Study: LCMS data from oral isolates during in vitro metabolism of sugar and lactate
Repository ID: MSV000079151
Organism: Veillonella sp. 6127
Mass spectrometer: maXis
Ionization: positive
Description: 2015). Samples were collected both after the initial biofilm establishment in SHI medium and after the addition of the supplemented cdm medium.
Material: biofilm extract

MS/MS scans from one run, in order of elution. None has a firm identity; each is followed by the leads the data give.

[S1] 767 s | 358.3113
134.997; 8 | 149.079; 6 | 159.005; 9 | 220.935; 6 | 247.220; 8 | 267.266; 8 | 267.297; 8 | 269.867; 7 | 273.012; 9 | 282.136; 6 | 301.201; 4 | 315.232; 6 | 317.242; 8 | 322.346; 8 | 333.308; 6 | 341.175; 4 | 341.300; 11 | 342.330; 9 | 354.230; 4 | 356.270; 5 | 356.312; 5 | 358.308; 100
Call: Ion formula probably C22H41NNaO+. This ion alone may not settle the call.

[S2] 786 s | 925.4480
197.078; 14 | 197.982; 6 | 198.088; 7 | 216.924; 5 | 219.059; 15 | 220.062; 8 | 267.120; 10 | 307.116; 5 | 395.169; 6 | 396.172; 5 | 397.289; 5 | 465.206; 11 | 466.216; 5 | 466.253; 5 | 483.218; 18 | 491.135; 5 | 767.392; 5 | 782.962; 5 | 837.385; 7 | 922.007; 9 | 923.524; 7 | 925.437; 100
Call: Ion formula probably C44H70NaO19+.
Candidates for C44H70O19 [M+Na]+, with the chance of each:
0.15 CC(C)C(=O)OCC1OC(OC2(COC(=O)C(C)C)OC(COC(=O)C(C)C)C(OC(=O)C(C)C)C2OC(=O)C(C)C)C(OC(=O)C(C)C)C(OC(=O)C(C)C)C1OC(=O)C(C)C
0.05 CC(C)C(=O)OCC1OC(OC2C(COC(=O)C(C)C)OC(OC(=O)C(C)C)C(OC(=O)C(C)C)C2OC(=O)C(C)C)C(OC(=O)C(C)C)C(OC(=O)C(C)C)C1OC(=O)C(C)C
0.80 other

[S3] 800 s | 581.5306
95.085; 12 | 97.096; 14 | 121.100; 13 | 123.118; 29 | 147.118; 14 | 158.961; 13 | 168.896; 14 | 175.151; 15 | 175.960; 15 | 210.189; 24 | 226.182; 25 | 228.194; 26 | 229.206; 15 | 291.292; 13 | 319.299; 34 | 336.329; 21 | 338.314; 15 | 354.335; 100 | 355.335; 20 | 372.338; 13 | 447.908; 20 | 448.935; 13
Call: Low-mass fragments fit 123.118 C9H15+. Ranked ion formulas (unconfirmed): C35H69N2O4+, score 0.08. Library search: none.

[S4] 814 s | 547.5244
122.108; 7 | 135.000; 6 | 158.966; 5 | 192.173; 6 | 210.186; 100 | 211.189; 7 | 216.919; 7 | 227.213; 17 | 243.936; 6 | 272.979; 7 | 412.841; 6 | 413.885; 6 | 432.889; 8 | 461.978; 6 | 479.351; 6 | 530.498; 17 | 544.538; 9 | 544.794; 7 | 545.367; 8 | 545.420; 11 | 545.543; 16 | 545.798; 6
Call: Mass differences fit NH3 to 530.498. Ranked ion formulas (unconfirmed): C35H67N2O2+, score 0.27. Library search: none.

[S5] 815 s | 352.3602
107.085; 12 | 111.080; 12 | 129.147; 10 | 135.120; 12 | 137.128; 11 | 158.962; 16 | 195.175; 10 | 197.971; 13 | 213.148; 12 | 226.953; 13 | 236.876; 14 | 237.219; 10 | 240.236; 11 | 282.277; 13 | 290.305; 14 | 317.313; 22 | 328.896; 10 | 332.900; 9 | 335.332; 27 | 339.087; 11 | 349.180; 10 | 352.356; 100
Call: Mass differences fit NH3 to 335.332. No formula scored well. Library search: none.

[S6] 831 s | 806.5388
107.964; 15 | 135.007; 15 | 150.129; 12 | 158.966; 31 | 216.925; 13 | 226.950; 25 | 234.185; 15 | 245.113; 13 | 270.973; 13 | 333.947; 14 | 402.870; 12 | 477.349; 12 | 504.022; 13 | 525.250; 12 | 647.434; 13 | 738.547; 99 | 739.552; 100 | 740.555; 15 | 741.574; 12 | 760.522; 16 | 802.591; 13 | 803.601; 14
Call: Mass differences fit CH2O2 to 760.522. Low-mass fragments fit 150.129 C10H16N+. No formula scored well. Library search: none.

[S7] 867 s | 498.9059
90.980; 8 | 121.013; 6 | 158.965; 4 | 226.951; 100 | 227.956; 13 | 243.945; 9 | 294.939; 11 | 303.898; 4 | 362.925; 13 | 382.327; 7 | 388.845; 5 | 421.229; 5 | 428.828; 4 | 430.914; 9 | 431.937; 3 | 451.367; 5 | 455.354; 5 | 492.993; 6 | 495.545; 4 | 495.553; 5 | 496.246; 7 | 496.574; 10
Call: Likely inorganic or metal-containing ion.

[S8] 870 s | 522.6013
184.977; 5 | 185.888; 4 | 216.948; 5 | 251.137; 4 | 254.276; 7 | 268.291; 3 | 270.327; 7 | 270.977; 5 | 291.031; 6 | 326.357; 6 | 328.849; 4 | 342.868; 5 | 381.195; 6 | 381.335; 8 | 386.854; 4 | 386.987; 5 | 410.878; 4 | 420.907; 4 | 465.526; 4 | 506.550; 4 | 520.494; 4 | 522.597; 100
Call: Ion formula probably C36H76N+. This scan alone may not settle the call.
